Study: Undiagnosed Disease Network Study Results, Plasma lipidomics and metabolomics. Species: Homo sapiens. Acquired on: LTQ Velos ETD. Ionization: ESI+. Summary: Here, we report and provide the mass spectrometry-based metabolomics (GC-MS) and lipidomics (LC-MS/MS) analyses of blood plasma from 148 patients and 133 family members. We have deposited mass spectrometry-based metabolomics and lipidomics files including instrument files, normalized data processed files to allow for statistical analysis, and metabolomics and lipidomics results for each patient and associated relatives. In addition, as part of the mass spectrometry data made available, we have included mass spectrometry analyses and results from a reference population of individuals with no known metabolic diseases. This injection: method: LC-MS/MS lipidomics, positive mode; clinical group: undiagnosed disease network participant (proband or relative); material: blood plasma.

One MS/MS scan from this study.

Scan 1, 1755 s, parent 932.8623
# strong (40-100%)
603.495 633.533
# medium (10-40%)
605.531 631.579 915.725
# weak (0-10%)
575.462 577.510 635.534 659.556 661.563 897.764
Composition C59H114NO6+; not identified further. This scan alone may not settle the call.
